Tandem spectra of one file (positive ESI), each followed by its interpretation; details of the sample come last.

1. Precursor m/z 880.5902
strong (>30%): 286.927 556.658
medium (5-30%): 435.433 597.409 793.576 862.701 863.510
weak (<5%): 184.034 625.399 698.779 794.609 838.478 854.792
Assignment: Best ion formula, uncertain: C45H87NO13P+. Another ion of the same compound would help confirm this. Some main peaks are unassigned, so the spectrum may be mixed. tR 48.2 min.

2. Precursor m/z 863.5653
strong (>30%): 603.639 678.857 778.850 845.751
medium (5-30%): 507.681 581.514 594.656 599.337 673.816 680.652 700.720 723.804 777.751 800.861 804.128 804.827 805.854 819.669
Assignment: Best ion formula, uncertain: C45H84O13P+. Another ion of the same compound would help confirm this. Some main peaks are unassigned, so the spectrum may be mixed. tR 48.3 min.

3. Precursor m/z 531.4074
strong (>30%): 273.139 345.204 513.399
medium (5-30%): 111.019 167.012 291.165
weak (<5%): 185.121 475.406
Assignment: Best ion formula, uncertain: C30H59O5S+. A better scan would help confirm this. Some main peaks are unassigned, so the spectrum may be mixed. tR 48.6 min.

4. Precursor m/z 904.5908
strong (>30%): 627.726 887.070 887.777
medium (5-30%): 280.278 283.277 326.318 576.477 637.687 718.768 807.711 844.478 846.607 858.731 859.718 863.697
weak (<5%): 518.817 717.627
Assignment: Best ion formula, uncertain: C47H87NO13P+. Some main peaks are unassigned, so the spectrum may be mixed. tR 48.9 min.

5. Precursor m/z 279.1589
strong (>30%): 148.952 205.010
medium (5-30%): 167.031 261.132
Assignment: Composition C16H23O4+; not identified further. A better scan would help confirm this. Some main peaks are unassigned, so the spectrum may be mixed. tR 48.3 min.

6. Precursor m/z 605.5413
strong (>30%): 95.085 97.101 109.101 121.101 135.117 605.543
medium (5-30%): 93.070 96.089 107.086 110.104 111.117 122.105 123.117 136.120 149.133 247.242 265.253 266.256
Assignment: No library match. Formula candidates: C41H69N2O+ (score 0.09, explains 70%). Fragments with one fitting formula: 149.133 C11H17+, 135.117 C10H15+, 123.117 C9H15+, 121.101 C9H13+, 111.117 C8H15+, 109.101 C8H13+, 107.086 C8H11+, 97.101 C7H13+, 95.085 C7H11+, 93.070 C7H9+. tR 48.6 min.

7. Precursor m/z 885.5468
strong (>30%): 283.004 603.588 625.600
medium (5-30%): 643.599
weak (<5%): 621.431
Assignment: Best ion formula, uncertain: C45H83NaO13P+. A better scan would help confirm this. tR 48.4 min.

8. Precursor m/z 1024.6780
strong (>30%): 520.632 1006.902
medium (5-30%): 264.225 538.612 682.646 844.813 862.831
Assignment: Best ion formula, uncertain: C52H98NO18+. A better scan would help confirm this. Some main peaks are unassigned, so the spectrum may be mixed. tR 48.8 min.

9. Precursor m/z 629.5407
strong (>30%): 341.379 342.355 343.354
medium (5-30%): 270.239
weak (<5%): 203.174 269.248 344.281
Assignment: Best ion formula, uncertain: C41H71O4+. What was isolated is the M+2 isotope of that ion. tR 49.0 min.

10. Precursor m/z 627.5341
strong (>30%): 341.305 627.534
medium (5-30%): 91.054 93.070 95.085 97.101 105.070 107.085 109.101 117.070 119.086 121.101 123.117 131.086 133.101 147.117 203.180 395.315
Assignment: Best ion formula, uncertain: C41H71O4+. tR 49.2 min.
Annotated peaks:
  627.534: precursor
  395.315: C24H43O4+
  341.305: C21H41O3+
  203.180: C15H23+
  147.117: C11H15+
  133.101: C10H13+
  131.086: C10H11+
  123.117: C9H15+
  121.101: C9H13+
  119.086: C9H11+
  117.070: C9H9+
  109.101: C8H13+
  107.085: C8H11+
  105.070: C8H9+
  97.101: C7H13+
  95.085: C7H11+
  93.070: C7H9+
  91.054: C7H7+

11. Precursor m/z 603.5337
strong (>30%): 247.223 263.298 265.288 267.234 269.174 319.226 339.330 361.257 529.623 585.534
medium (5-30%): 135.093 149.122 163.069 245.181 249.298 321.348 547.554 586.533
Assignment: Best ion formula, uncertain: C39H71O4+. tR 49.2 min.

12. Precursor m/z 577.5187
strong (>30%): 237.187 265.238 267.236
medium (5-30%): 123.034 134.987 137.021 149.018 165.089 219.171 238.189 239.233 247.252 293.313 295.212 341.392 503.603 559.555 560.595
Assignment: Composition C37H69O4+; not identified further. A better scan would help confirm this. tR 48.2 min.

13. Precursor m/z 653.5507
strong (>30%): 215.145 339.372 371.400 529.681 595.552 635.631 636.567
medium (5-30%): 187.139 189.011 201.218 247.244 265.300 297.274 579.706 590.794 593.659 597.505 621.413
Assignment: Composition C43H73O4+; not identified further. A better scan would help confirm this. Some main peaks are unassigned, so the spectrum may be mixed. tR 48.7 min.

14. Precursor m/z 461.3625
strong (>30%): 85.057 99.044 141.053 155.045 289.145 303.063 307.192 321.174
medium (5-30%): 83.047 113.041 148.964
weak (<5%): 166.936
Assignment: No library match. No confident formula. Fragments with one fitting formula: 155.045 C6H7N2O3+, 99.044 C5H7O2+. tR 48.8 min.

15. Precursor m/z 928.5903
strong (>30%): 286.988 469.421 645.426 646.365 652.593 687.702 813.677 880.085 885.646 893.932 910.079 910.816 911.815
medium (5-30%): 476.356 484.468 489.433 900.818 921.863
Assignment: Best ion formula, uncertain: C49H87NO13P+. A better scan would help confirm this. Some main peaks are unassigned, so the spectrum may be mixed. tR 48.2 min.

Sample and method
Organism: Homo sapiens
Mass spectrometer: LTQ Orbitrap Velos
Sample: treatment: icMERS-CoV infection; time: 36 h; method: lipidomics LC-MS/MS, positive mode, HSS T3, LTQ Orbitrap Velos; material: primary lung fibroblasts
Project: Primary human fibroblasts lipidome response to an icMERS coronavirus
